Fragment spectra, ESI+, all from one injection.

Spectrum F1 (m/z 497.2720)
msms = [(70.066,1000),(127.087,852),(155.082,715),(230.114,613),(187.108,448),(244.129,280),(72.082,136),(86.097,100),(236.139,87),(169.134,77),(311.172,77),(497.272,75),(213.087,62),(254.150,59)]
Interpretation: Main product ions: 244.129 C10H18N3O4+, 230.114 C9H16N3O4+, 187.108 C8H15N2O3+, 155.082 C7H11N2O2+, 127.087 C6H11N2O+, 70.066 C4H8N+. Tentatively CC(NC(=O)C1CCCN1C(=O)CNC(=O)C(NC(=O)C1CCCN1C(=O)CN)C(C)C)C(=O)O or a related isomer (C22H36N6O7, [M+H]+). Retention time: 1.3 min.
Structure candidates for C22H36N6O7 [M+H]+, most likely first: CC(NC(=O)C1CCCN1C(=O)CNC(=O)C(NC(=O)C1CCCN1C(=O)CN)C(C)C)C(=O)O 0.68; other 0.32

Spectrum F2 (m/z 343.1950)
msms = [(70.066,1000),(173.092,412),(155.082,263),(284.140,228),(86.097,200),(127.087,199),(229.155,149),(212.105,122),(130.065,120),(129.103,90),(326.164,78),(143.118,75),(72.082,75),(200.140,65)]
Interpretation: By mass alone: 173.092 C7H13N2O3+, 86.097 C5H12N+, 70.066 C4H8N+. Commonly read as 86.097 (leucine or isoleucine immonium), 70.066 (proline immonium), though other structures fit. Retention time: 1.3 min.

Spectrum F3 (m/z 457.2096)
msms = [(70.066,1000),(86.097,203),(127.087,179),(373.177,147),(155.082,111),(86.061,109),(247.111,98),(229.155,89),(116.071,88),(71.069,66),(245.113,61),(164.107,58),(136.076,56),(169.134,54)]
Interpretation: By mass alone: 127.087 C6H11N2O+, 86.097 C5H12N+, 70.066 C4H8N+. Commonly read as 86.097 (leucine or isoleucine immonium), 70.066 (proline immonium), though other structures fit. Retention time: 1.3 min.

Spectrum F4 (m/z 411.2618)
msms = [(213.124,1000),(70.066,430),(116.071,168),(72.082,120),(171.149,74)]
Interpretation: Peaks explained: 213.124 C10H17N2O3+, 116.071 C5H10NO2+, 70.066 C4H8N+. [M+H]+ of C20H34N4O5; probably CC(C)C(N)C(=O)NC(C(=O)N1CCCC1C(=O)N1CCCC1C(=O)O)C(C)C or a near isomer. Retention time: 1.4 min.
Structure candidates for C20H34N4O5 [M+H]+, most likely first: CC(C)C(N)C(=O)NC(C(=O)N1CCCC1C(=O)N1CCCC1C(=O)O)C(C)C 0.76; other 0.24

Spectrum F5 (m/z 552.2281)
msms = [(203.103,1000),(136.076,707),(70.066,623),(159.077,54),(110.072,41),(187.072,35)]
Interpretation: Fragments: 203.103 C8H15N2O4+, 159.077 C6H11N2O3+, 136.076 C8H10NO+, 70.066 C4H8N+. Tentatively CC(NC(=O)C(N)CC(=O)O)C(=O)NC(Cc1ccc(O)cc1)C(=O)N1CCCC1C(=O)NC(CO)C(=O)O or a related isomer (C24H33N5O10, [M+H]+). Retention time: 1.4 min.
Structure candidates for C24H33N5O10 [M+H]+, most likely first: CC(NC(=O)C(N)CC(=O)O)C(=O)NC(Cc1ccc(O)cc1)C(=O)N1CCCC1C(=O)NC(CO)C(=O)O 0.24; NCC(=O)NC(CCC(=O)O)C(=O)NC(Cc1ccc(O)cc1)C(=O)N1CCCC1C(=O)NC(CO)C(=O)O (in silico) 0.03; other 0.73

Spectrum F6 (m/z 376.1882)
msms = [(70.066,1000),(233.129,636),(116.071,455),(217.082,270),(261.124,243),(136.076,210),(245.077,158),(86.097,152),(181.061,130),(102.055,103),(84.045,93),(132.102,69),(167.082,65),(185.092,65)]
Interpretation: Tentatively Pro-Tyr-Pro, O=C(NC(Cc1ccc(O)cc1)C(=O)N1CCCC1C(=O)O)C1CCCN1 or a related isomer (C19H25N3O5, [M+H]+). Retention time: 1.4 min.
Structure candidates for C19H25N3O5 [M+H]+, most likely first: Pro-Tyr-Pro, O=C(NC(Cc1ccc(O)cc1)C(=O)N1CCCC1C(=O)O)C1CCCN1 0.67; other 0.33

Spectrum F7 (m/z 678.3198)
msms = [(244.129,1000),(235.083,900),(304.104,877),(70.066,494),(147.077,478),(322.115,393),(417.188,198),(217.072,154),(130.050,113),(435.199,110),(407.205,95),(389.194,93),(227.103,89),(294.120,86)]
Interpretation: Tentative composition C29H44N9O10+. Retention time: 1.4 min.

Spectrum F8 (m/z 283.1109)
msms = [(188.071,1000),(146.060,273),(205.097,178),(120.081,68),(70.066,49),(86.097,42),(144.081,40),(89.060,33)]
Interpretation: By mass alone: 120.081 C8H10N+. Formula candidates: C13H19N2O3S+ 0.34. Retention time: 1.4 min.

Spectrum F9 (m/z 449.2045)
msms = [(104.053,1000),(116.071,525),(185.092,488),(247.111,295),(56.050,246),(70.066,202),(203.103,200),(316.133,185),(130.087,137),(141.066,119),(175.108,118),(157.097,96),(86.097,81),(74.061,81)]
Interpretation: Tentatively CSCCC(NC(=O)C(NC(=O)C(N)C(C)O)C(C)O)C(=O)N1CCCC1C(=O)O or a related isomer (C18H32N4O7S, [M+H]+). Retention time: 1.5 min.
Structure candidates for C18H32N4O7S [M+H]+, most likely first: CSCCC(NC(=O)C(NC(=O)C(N)C(C)O)C(C)O)C(=O)N1CCCC1C(=O)O 0.56; other 0.44

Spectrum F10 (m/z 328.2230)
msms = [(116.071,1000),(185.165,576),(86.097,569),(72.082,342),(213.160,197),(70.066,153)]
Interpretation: Tentatively Leu-Val-Pro, CC(C)CC(N)C(=O)NC(C(=O)N1CCCC1C(=O)O)C(C)C or a related isomer (C16H29N3O4, [M+H]+). Retention time: 1.5 min.
Structure candidates for C16H29N3O4 [M+H]+, most likely first: Ile-Val-Pro, CCC(C)C(N)C(=O)NC(C(=O)N1CCCC1C(=O)O)C(C)C 0.10; Val-Ile-Pro, CCC(C)C(NC(=O)C(N)C(C)C)C(=O)N1CCCC1C(=O)O 0.08; Leu-Val-Pro, CC(C)CC(N)C(=O)NC(C(=O)N1CCCC1C(=O)O)C(C)C 0.06; Val-Leu-Pro, CC(C)CC(NC(=O)C(N)C(C)C)C(=O)N1CCCC1C(=O)O 0.04; other 0.72

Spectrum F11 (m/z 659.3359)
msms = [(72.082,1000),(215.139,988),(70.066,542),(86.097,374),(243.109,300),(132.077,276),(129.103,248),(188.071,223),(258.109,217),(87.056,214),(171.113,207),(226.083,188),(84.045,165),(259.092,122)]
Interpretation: Tentative composition C27H47N8O11+. Retention time: 1.5 min.

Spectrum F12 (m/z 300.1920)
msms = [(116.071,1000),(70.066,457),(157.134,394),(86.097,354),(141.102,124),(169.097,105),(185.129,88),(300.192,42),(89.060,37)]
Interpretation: Tentatively Ala-Ile-Pro, CCC(C)C(NC(=O)C(C)N)C(=O)N1CCCC1C(=O)O or a related isomer (C14H25N3O4, [M+H]+). Retention time: 1.5 min.
Structure candidates for C14H25N3O4 [M+H]+, most likely first: Ala-Ile-Pro, CCC(C)C(NC(=O)C(C)N)C(=O)N1CCCC1C(=O)O 0.50; Ala-Leu-Pro, CC(C)CC(NC(=O)C(C)N)C(=O)N1CCCC1C(=O)O 0.04; Leu-Ala-Pro, CC(C)CC(N)C(=O)NC(C)C(=O)N1CCCC1C(=O)O 0.03; other 0.43

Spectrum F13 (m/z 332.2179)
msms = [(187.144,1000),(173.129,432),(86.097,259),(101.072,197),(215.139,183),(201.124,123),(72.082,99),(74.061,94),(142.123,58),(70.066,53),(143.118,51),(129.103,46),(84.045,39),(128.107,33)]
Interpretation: C15H30N3O5+; most likely C15H29N3O5 as [M+H]+. No structure assigned. Retention time: 1.5 min.
Structure candidates for C15H29N3O5 [M+H]+, most likely first: Thr-Val-Leu, CC(C)CC(NC(=O)C(NC(=O)C(N)C(C)O)C(C)C)C(=O)O 0.20; Thr-Val-Ile, CCC(C)C(NC(=O)C(NC(=O)C(N)C(C)O)C(C)C)C(=O)O 0.14; other 0.66

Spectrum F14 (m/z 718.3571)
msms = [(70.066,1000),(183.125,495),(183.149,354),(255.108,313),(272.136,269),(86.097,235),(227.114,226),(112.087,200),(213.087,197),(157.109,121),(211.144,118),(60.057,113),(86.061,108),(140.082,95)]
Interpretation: C29H52N9O10S+; most likely C29H51N9O10S as [M+H]+. No structure assigned. Retention time: 1.5 min.

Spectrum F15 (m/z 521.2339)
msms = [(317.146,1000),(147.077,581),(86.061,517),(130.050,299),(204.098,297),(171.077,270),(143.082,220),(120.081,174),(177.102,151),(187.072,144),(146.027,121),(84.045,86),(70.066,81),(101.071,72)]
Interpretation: C23H33N6O8+; most likely C23H32N6O8 as [M+H]+. No structure assigned. Retention time: 1.6 min.
Structure candidates for C23H32N6O8 [M+H]+, most likely first: NCC(=O)NC(Cc1ccccc1)C(=O)N1CC(O)CC1C(=O)NCC(=O)NC(CCC(N)=O)C(=O)O (in silico) 0.21; other 0.79

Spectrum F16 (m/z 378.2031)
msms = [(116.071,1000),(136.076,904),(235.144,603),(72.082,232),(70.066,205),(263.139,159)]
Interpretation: Assigned ions: 235.144 C13H19N2O2+, 136.076 C8H10NO+, 116.071 C5H10NO2+, 72.082 C4H10N+. Tentatively Tyr-Val-Pro, CC(C)C(NC(=O)C(N)Cc1ccc(O)cc1)C(=O)N1CCCC1C(=O)O or a related isomer (C19H27N3O5, [M+H]+). Retention time: 1.6 min.
Structure candidates for C19H27N3O5 [M+H]+, most likely first: Val-Tyr-Pro, CC(C)C(N)C(=O)NC(Cc1ccc(O)cc1)C(=O)N1CCCC1C(=O)O 0.27; Tyr-Val-Pro, CC(C)C(NC(=O)C(N)Cc1ccc(O)cc1)C(=O)N1CCCC1C(=O)O 0.20; other 0.53

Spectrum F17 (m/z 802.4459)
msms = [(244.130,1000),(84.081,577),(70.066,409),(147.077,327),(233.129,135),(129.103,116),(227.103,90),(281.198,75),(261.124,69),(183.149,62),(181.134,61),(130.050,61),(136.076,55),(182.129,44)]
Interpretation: Main product ions: 244.130 C10H18N3O4+, 84.081 C5H10N+, 70.066 C4H8N+. [M+H]+ of C38H59N9O10; probably CC(NC(=O)C(N)CCCCN)C(=O)NC(C(=O)N1CCCC1C(=O)NC(Cc1ccc(O)cc1)C(=O)N1CCCC1C(=O)NC(CCC(N)=O)C(=O)O)C(C)C or a near isomer. Retention time: 1.6 min.
Structure candidates for C38H59N9O10 [M+H]+, most likely first: CC(NC(=O)C(N)CCCCN)C(=O)NC(C(=O)N1CCCC1C(=O)NC(Cc1ccc(O)cc1)C(=O)N1CCCC1C(=O)NC(CCC(N)=O)C(=O)O)C(C)C 0.71; other 0.29

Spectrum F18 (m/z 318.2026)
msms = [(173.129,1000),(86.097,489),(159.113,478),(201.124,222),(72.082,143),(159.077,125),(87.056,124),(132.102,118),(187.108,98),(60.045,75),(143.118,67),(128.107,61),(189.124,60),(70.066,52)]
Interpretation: Tentatively Ser-Val-Leu, CC(C)CC(NC(=O)C(NC(=O)C(N)CO)C(C)C)C(=O)O or a related isomer (C14H27N3O5, [M+H]+). Retention time: 1.6 min.
Structure candidates for C14H27N3O5 [M+H]+, most likely first: Ser-Val-Ile, CCC(C)C(NC(=O)C(NC(=O)C(N)CO)C(C)C)C(=O)O 0.20; Ser-Val-Leu, CC(C)CC(NC(=O)C(NC(=O)C(N)CO)C(C)C)C(=O)O 0.15; Ser-Leu-Val, CC(C)CC(NC(=O)C(N)CO)C(=O)NC(C(=O)O)C(C)C 0.07; other 0.58

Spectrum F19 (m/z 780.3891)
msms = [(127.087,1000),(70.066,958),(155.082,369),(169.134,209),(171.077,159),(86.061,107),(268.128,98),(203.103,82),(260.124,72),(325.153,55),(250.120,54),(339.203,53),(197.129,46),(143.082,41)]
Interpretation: Assigned ions: 127.087 C6H11N2O+, 70.066 C4H8N+. Tentative composition C34H54N9O12+. Likely class: Polypeptides. Retention time: 1.6 min.

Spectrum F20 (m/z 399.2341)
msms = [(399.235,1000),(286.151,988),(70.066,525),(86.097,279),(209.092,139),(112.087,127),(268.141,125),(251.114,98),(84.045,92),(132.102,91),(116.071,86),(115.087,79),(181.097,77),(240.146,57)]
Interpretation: Likely magnesium adduct ion: MgC18H35N2O6+. Retention time: 1.6 min.

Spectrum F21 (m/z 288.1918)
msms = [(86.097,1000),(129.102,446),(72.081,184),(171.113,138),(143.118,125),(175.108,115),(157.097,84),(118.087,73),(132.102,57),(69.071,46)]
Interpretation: Tentatively Ile-Gly-Val, CCC(C)C(N)C(=O)NCC(=O)NC(C(=O)O)C(C)C or a related isomer (C13H25N3O4, [M+H]+). Retention time: 1.7 min.
Structure candidates for C13H25N3O4 [M+H]+, most likely first: Ile-Gly-Val, CCC(C)C(N)C(=O)NCC(=O)NC(C(=O)O)C(C)C 0.57; Leu-Gly-Val, CC(C)CC(N)C(=O)NCC(=O)NC(C(=O)O)C(C)C 0.06; other 0.37

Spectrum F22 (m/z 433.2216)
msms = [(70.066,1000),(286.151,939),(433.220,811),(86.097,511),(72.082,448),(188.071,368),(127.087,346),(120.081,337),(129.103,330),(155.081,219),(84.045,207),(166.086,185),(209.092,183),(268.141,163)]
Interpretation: C20H29N6O5+; most likely C20H28N6O5 as [M+H]+. No structure assigned. Retention time: 1.7 min.
Structure candidates, most likely first: N=C(N)NCCCC(NC(=O)C1CCC(=O)N1)C(=O)NC(Cc1ccccc1)C(=O)O as [M+H]+ (in silico) 0.16; Glu-Arg-Phe, NC(N)=NCCCC(NC(=O)C(N)CCC(=O)O)C(=O)NC(Cc1ccccc1)C(=O)O as [M+H-H2O]+ 0.05; other 0.79

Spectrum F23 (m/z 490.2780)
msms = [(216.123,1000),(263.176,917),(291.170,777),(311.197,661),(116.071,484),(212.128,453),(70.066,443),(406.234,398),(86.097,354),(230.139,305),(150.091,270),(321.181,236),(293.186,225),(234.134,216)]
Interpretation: By mass alone: 116.071 C5H10NO2+, 86.097 C5H12N+, 70.066 C4H8N+. Commonly read as 86.097 (leucine or isoleucine immonium), 70.066 (proline immonium), though other structures fit. Retention time: 1.7 min.

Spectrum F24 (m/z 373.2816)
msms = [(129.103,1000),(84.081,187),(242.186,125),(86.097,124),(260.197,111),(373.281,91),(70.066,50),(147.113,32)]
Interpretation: Tentatively Lys-Ile-Leu, CCC(C)C(NC(=O)C(N)CCCCN)C(=O)NC(CC(C)C)C(=O)O or a related isomer (C18H36N4O4, [M+H]+). Retention time: 1.7 min.

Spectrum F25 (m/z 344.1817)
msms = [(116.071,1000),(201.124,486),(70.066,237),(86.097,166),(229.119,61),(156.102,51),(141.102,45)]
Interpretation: Main product ions: 229.119 C10H17N2O4+, 201.124 C9H17N2O3+, 156.102 C8H14NO2+, 116.071 C5H10NO2+, 86.097 C5H12N+, 70.066 C4H8N+. Tentatively Asp-Ile-Pro, CCC(C)C(NC(=O)C(N)CC(=O)O)C(=O)N1CCCC1C(=O)O or a related isomer (C15H25N3O6, [M+H]+). Likely class: Carboxylic acids and derivatives. Retention time: 1.7 min.
Structure candidates for C15H25N3O6 [M+H]+, most likely first: Asp-Ile-Pro, CCC(C)C(NC(=O)C(N)CC(=O)O)C(=O)N1CCCC1C(=O)O 0.58; Asp-Leu-Pro, CC(C)CC(NC(=O)C(N)CC(=O)O)C(=O)N1CCCC1C(=O)O 0.05; other 0.37

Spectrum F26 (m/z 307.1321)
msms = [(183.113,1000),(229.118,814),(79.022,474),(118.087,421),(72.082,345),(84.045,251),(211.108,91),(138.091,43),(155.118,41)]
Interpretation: By mass alone: 118.087 C5H12NO2+, 84.045 C4H6NO+, 72.082 C4H10N+. Commonly read as 84.045 (glutamate or glutamine fragment), though other structures fit. Formula candidates: C12H23N2O5S+ 0.64. The first would be C12H22N2O5S as [M+H]+. Retention time: 1.7 min.

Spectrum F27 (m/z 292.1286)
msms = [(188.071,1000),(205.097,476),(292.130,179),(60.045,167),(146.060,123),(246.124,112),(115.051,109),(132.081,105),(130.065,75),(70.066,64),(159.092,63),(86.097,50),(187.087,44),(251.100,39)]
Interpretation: Precursor loses CH2O2 to 246.124. [M+H]+ of C14H17N3O4; probably NC(CO)C(=O)NC(Cc1c[nH]c2ccccc12)C(=O)O or a near isomer. Retention time: 1.8 min.
Structure candidates for C14H17N3O4 [M+H]+, most likely first: NC(CO)C(=O)NC(Cc1c[nH]c2ccccc12)C(=O)O 0.73; other 0.27

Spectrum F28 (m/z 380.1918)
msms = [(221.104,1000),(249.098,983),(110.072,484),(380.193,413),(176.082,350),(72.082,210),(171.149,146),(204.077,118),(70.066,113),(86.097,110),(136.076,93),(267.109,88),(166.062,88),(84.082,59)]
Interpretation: C17H26N5O5+; most likely C17H25N5O5 as [M+H]+. No structure assigned. Retention time: 1.8 min.

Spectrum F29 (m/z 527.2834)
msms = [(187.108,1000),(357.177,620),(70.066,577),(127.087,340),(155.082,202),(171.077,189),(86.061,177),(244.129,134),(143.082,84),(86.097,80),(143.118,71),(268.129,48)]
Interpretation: C23H39N6O8+; most likely C23H38N6O8 as [M+H]+. No structure assigned. Retention time: 1.8 min.

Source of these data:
Species: Bacteroides thetaiotaomicron
Mass spectrometer: Q Exactive
Sample metadata: treatment: chemical mixture added; strain: VPI-5482; extract: methanol-water 1:1; time: 6 h; method: C18 reverse phase, positive ESI, Q Exactive
Title: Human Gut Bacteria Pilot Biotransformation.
